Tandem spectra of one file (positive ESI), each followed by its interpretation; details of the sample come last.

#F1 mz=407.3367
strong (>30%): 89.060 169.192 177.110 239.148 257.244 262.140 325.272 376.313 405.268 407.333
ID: Tentatively Laureth-5, CCCCCCCCCCCCOCCOCCOCCOCCOCCO or a related isomer (C22H46O6, [M+H]+). Observed at 6.8 min.

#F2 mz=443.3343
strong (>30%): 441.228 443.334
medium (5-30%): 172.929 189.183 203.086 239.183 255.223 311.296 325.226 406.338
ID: Best ion formula, uncertain: C23H48NaO6+. This ion alone may not settle the call. Observed at 7.2 min.

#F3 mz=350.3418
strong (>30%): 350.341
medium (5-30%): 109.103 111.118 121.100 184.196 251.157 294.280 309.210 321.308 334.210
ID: Best ion formula, uncertain: C23H44NO+. Observed at 6.5 min.

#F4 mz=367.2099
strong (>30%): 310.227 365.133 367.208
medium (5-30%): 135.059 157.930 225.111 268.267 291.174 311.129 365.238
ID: Best ion formula, uncertain: C18H32NaO6+. This ion alone may not settle the call. Much of the strong signal is not assigned to this ion. Observed at 5.3 min.

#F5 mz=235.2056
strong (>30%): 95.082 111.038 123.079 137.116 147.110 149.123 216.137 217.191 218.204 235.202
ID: Best ion formula, uncertain: C16H27O+. This ion alone may not settle the call. Much of the strong signal is not assigned to this ion. Observed at 5.9 min.

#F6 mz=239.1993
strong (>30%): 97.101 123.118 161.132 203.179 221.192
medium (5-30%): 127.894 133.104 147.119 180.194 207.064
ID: Best ion formula, uncertain: C15H27O2+. Much of the strong signal is not assigned to this ion. Observed at 5.5 min.

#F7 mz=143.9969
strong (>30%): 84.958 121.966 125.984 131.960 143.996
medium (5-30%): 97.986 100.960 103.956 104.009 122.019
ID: Likely inorganic or metal-containing ion. (p = 0.80). Observed at 10.0 min.

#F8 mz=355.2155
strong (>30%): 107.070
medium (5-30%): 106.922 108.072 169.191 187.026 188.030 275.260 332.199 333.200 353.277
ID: Likely 2-(2-dodecoxyethoxy)ethyl hydrogen sulfate, CCCCCCCCCCCCOCCOCCOS(=O)(=O)O or a close isomer (C16H34O6S, [M+H]+). A better scan would help confirm this. (p = 0.71). Observed at 5.9 min.
Annotated peaks: 107.070 = C4H11O3+; 187.026 = C4H11O6S+; 275.260 = C16H35O3+ (loss of SO3)
Chance of each structure for C16H34O6S [M+H]+: 2-(2-dodecoxyethoxy)ethyl hydrogen sulfate, CCCCCCCCCCCCOCCOCCOS(=O)(=O)O, p=71%; other, p=29%

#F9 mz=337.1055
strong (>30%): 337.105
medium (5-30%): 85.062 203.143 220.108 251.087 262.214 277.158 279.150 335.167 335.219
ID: Best ion formula, uncertain: C18H18NaO5+. This ion alone may not settle the call. Observed at 5.6 min.

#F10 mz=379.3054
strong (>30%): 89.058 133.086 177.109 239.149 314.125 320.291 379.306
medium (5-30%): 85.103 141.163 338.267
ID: Best ion formula, uncertain: C20H43O6+. Observed at 5.7 min.

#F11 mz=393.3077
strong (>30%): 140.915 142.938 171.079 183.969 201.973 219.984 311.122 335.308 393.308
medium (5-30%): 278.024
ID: Best ion formula, uncertain: C21H42N2NaO3+. This ion alone may not settle the call. Much of the strong signal is not assigned to this ion. Observed at 5.3 min.

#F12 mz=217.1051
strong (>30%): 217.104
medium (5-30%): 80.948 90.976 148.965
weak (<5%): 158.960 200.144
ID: Likely inorganic or metal-containing ion. A better scan would help confirm this. (p = 0.75). Observed at 9.8 min.

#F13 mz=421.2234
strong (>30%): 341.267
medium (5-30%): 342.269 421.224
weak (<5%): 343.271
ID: Likely 2-[2-(2-dodecoxyethoxy)ethoxy]ethyl hydrogen sulfate, CCCCCCCCCCCCOCCOCCOCCOS(=O)(=O)O or a close isomer (C18H38O7S, [M+Na]+). (p = 0.72). Observed at 5.9 min.
Annotated peaks: 341.267 = C18H38NaO4+ (loss of SO3); 421.224 = precursor
Chance of each structure for C18H38O7S [M+Na]+: 2-[2-(2-dodecoxyethoxy)ethoxy]ethyl hydrogen sulfate, CCCCCCCCCCCCOCCOCCOCCOS(=O)(=O)O, p=72%; other, p=28%

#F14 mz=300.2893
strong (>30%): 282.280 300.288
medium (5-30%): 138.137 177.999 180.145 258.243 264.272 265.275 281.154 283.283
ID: The ion is C18H38NO2+. Observed at 5.6 min.

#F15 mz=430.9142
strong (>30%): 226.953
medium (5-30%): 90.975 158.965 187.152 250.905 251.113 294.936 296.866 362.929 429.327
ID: Likely inorganic or metal-containing ion. (p = 0.80). Observed at 9.8 min.

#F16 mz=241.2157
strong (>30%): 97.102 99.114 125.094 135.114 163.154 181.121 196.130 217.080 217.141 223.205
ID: The ion is C15H29O2+. Much of the strong signal is not assigned to this ion. Observed at 7.0 min.

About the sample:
Species: Homo sapiens
Acquired on: maXis
Run details: time: 4 months after first collection (Time2); material: phone surface swab; extract: ethanol-water (1:1); method: maXis Impact, ESI positive
Study: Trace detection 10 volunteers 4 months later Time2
